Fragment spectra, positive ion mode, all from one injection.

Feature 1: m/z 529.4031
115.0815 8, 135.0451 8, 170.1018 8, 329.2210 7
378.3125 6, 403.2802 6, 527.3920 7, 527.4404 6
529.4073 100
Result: Ion formula probably C28H58NaO7+. This ion alone may not settle the call. Eluted at 10.6 min.

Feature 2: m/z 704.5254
67.0407 8, 157.0977 8, 163.1450 8, 184.0725 15
200.1800 8, 244.2275 22 "C14H30NO2+", 266.2848 28 "C18H36N+", 284.2937 47 "C18H38NO+"
285.3009 8, 302.2955 11, 426.6883 8, 462.3600 9
487.2734 8, 492.4742 16 "C32H62NO2+", 510.4891 61 "C32H64NO3+", 511.4915 24
512.4987 9 "C32H66NO3+", 528.4988 100 "C32H66NO4+", 529.5052 61, 530.5062 14
668.5906 9, 686.5164 10 "C38H72NO9+ (loss of H2O)", 700.6107 16, 701.4807 9
701.5267 10, 702.5154 9, 702.5860 11, 704.5284 44 "C38H74NO10+ (precursor)"
Result: Likely Alpha-Galactouronosylceramide II, CCCCCCCCCCCCCCCC(O)C(COC1OC(C(=O)O)C(O)C(O)C1O)NC(=O)C(O)CCCCCCCCCCCC or a close isomer (C38H73NO10, [M+H]+). (p = 0.71). Eluted at 11.2 min.
Ranked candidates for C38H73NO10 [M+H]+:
  Alpha-Galactouronosylceramide II, CCCCCCCCCCCCCCCC(O)C(COC1OC(C(=O)O)C(O)C(O)C1O)NC(=O)C(O)CCCCCCCCCCCC, p=0.71
  something else, p=0.29

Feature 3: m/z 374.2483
93.0715 8 "C7H9+", 117.0652 5, 121.0647 6 "C8H9O+", 131.0844 8 "C10H11+"
145.1102 7, 148.1157 6 "C7H18NS+", 152.0505 16 "C11H6N+", 157.1025 8 "C12H13+"
166.0700 12 "C9H12NS+ from *C=CC1CSC(C2CC2C)=N1", 181.0899 6, 210.1177 8, 341.1839 6
342.1990 6, 342.2233 8 "C22H32NS+ (loss of CH4O)", 357.3207 8, 374.2521 100 "C23H36NOS+ (precursor)"
Result: [M+H]+ of C23H35NOS, probably Curacin A, C=CCC(CCC(C)=CC=CCCC=CC1CSC(C2CC2C)=N1)OC. (p = 0.72). Eluted at 8.8 min.
Ranked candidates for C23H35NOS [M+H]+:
  Curacin A, C=CCC(CCC(C)=CC=CCCC=CC1CSC(C2CC2C)=N1)OC, p=0.72
  something else, p=0.28

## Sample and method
Species: Cyanobacteria
Instrument: maXis
Preparation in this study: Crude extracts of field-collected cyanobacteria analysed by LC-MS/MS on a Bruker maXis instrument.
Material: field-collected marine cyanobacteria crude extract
Method: maXis LC-MS/MS
Title: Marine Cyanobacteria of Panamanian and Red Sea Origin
Tags: cyanobacteria
